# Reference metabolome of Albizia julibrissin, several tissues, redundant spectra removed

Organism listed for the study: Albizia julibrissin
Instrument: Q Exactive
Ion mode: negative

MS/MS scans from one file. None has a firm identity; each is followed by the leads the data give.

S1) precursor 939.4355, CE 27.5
strong (>30%): 78.958 116.928 241.012 [C6H10O8P-] 255.233 [C16H31O2-] 765.420 [C37H66O14P-]
medium (5-30%): 80.964 96.968 99.925 133.050 152.995 [C3H6O5P-] 211.133 [C12H19O3-] 766.423 921.423 939.433 [precursor]
Best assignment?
Best ion formula, uncertain: C43H72O20P-. (p = 0.65)

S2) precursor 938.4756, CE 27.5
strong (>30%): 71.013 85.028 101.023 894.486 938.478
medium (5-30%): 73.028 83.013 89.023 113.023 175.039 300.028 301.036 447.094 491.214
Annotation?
Neutral losses: CO2 to 894.486.

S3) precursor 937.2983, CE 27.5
strong (>30%): 151.003 165.018 195.066 [C10H11O4-] 271.025 300.027 [C15H8O7-•] 301.035 [C15H9O7-] 445.077 [C21H17O11-] 609.146 [C27H29O16-] 937.302 [precursor]
medium (5-30%): 180.042 [C9H8O4-•] 255.029 299.020 519.172 [C22H31O14-] 629.188 [C31H33O14-]
Best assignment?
Best ion formula, uncertain: C43H53O23-. (p = 0.55)

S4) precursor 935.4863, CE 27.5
strong (>30%): 201.113 [C10H17O4-] 209.118 [C12H17O3-] 309.207 [C18H29O4-] 397.136 [C15H25O12-]
medium (5-30%): 71.013 89.023 101.023 113.024 [C5H5O3-] 197.118 [C11H17O3-] 211.134 [C12H19O3-] 227.128 [C12H19O4-] 291.197 [C18H27O3-] 310.211 415.146 [C15H27O13-]
Best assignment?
Best ion formula, uncertain: C45H75O20-. (p = 0.78)

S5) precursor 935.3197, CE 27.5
strong (>30%): 300.028 [C15H8O7-•] 315.051 [C16H11O7-] 477.104 [C22H21O12-]
medium (5-30%): 255.030 271.025 299.020 301.032 478.108
weak (<5%): 71.013 243.030 [C13H7O5-]
What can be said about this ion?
Best ion formula, uncertain: C44H55O22-. (p = 0.51)

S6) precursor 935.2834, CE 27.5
strong (>30%): 123.044 125.023 160.016 167.034 175.039 [C10H7O3-] 209.045 [C10H9O5-] 695.198 [C35H35O15-] 725.209 [C36H37O16-] 755.219 [C37H39O17-]
medium (5-30%): 81.033 119.049 137.023 179.034 [C9H7O4-] 239.056 [C11H11O6-]
Which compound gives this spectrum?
Best ion formula, uncertain: C43H51O23-. (p = 0.78)

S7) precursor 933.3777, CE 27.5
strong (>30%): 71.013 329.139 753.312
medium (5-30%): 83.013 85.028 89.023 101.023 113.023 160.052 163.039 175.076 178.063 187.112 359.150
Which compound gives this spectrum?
No annotation.

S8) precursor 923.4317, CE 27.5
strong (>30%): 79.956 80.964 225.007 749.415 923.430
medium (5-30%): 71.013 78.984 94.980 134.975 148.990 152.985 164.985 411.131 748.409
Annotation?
Best ion formula, uncertain: C43H71O19S-.

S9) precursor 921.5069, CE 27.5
strong (>30%): 207.102 [C12H15O3-] 225.113 [C12H17O4-] 255.233 [C16H31O2-] 861.486 [C43H73O17- loss of C2H4O2]
medium (5-30%): 71.012 97.028 99.008 101.023 181.123 [C11H17O2-] 243.124 [C12H19O5-] 397.135 [C15H25O12-] 605.244 [C27H41O15-] 623.256 [C27H43O16-] 862.490
Which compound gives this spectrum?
Best ion formula, uncertain: C45H77O19-. (p = 0.59)

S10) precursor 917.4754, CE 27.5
strong (>30%): 183.138 [C11H19O2-] 917.475 [precursor]
medium (5-30%): 71.013 89.023 101.023 165.128 197.118 [C11H17O3-] 209.118 [C12H17O3-] 211.134 [C12H19O3-] 227.128 [C12H19O4-] 291.197 [C18H27O3-] 293.213 [C18H29O3-] 309.207 [C18H29O4-] 397.135 [C15H25O12-]
Identity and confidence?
Best ion formula, uncertain: C45H73O19-. (p = 0.78)

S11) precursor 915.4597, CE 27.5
strong (>30%): 209.118 [C12H17O3-] 211.134 [C12H19O3-] 293.212 [C18H29O3-] 307.192 [C18H27O4-]
medium (5-30%): 71.013 89.023 101.023 227.129 [C12H19O4-] 241.145 [C13H21O4-] 253.093 [C9H17O8-] 289.181 [C18H25O3-] 397.135 [C15H25O12-] 415.146 [C15H27O13-] 915.461 [precursor]
Identity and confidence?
Best ion formula, uncertain: C45H71O19-. (p = 0.59)

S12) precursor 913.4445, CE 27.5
strong (>30%): 142.998 174.016 [C6H6O6-•] 175.024 [C6H7O6-] 211.133 [C12H19O3-] 309.207 [C18H29O4-]
medium (5-30%): 71.013 72.992 87.008 99.008 112.987 115.003 197.118 [C11H17O3-] 253.092 [C9H17O8-] 291.197 [C18H27O3-]
Annotation?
Best ion formula, uncertain: C45H69O19-. (p = 0.90)

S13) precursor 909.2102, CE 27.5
strong (>30%): 152.011 [C7H4O4-•] 300.028 [C15H8O7-•] 301.035 [C15H9O7-] 447.093 [C21H19O11-] 461.115 [C15H25O16-]
medium (5-30%): 108.021 109.028 145.029 151.003 153.019 [C7H5O4-] 255.030 271.025 315.016 315.072 [C13H15O9-]
Best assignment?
Best ion formula, uncertain: C43H41O22-. (p = 0.63)

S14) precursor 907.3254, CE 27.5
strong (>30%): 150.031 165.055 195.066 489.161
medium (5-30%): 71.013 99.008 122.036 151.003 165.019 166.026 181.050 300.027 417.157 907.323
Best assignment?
By mass alone: 166.026 C6H4N3O3-, 150.031 C6H4N3O2-, 122.036 C5H4N3O-.

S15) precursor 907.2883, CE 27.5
strong (>30%): 271.025 300.027 [C15H8O7-•] 301.035 [C15H9O7-] 429.213 [C21H33O9-] 433.077 [C20H17O11-]
medium (5-30%): 71.013 101.023 151.003 225.149 [C13H21O3-] 243.030 [C13H7O5-] 255.030 369.192 [C19H29O7-] 387.202 [C19H31O8-] 434.081
Which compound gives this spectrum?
Best ion formula, uncertain: C42H51O22-. (p = 0.63)
